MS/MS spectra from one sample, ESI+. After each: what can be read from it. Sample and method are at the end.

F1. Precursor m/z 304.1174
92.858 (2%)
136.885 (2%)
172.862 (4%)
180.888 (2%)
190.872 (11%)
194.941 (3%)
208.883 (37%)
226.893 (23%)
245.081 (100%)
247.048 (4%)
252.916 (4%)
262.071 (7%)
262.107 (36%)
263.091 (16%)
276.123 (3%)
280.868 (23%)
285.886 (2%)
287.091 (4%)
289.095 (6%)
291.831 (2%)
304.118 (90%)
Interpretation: Tentative composition C16H18NO5+. This ion alone may not settle the call. Confidence 0.78. It comes off at 10.2 min.
Assigned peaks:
  304.118 = C16H18NO5+ (precursor)
  262.107 = C14H16NO4+ (C2H2O lost)
  262.071 = C13H12NO5+ (C3H6 lost)
  245.081 = C14H13O4+ (C2H5NO lost)

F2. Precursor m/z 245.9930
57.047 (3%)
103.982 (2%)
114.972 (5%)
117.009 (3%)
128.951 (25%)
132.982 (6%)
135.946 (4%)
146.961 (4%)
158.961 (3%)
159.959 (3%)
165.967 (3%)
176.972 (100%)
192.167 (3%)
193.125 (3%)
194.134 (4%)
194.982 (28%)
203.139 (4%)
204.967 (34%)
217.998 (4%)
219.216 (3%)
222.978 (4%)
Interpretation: Likely inorganic or metal-containing ion. Confidence 0.80. It comes off at 10.2 min.

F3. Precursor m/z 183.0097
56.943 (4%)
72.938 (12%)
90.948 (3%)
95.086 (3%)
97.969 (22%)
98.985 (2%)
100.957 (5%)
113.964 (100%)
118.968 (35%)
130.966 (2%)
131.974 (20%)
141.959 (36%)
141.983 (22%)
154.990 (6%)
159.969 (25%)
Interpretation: Likely inorganic or metal-containing ion. Confidence 0.80. It comes off at 10.3 min.

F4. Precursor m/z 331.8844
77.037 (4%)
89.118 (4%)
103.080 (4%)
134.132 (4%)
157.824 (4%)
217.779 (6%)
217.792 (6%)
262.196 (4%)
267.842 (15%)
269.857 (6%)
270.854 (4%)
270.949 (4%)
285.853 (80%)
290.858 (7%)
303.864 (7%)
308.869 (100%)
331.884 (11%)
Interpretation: Likely inorganic or metal-containing ion. Confidence 0.80. It comes off at 10.3 min.

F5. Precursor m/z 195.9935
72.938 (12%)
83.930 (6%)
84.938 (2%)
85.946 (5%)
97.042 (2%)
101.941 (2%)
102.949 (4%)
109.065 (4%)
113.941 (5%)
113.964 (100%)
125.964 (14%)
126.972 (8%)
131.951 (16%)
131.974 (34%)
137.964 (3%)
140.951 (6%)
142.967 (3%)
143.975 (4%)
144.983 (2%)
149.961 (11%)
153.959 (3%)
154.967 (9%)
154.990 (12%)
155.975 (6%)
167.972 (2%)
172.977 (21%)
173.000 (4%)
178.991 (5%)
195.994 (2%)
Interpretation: Likely inorganic or metal-containing ion. Confidence 0.80. It comes off at 10.3 min.

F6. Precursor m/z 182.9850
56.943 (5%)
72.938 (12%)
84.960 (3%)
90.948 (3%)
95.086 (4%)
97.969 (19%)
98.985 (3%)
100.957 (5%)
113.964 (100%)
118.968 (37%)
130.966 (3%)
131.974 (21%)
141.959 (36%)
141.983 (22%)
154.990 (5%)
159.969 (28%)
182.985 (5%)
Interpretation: Likely iron adduct ion: FeC5H7N2O2+. Confidence 0.93. It comes off at 10.3 min.

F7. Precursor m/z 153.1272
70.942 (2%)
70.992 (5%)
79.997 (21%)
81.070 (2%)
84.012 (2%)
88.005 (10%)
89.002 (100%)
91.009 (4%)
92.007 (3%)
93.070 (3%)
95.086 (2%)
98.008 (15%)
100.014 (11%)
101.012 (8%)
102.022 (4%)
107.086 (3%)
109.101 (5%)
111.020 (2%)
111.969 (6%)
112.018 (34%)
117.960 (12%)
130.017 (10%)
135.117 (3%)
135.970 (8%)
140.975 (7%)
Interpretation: Likely formula C10H16O ([M+H]+, ion C10H17O+). Some main peaks are unassigned, so the spectrum may be mixed. It comes off at 10.3 min.

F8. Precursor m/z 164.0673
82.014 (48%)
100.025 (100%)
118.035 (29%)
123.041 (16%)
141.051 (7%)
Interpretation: Likely magnesium adduct ion: MgC6H10N3O+. Confidence 0.56. It comes off at 10.3 min.

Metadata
Instrument: Q Exactive
Sample: method: C18 reversed phase UPLC, positive mode, Q Exactive; run type: blank
Data set: Massive Cotton pos gutcontent faeces
Accession: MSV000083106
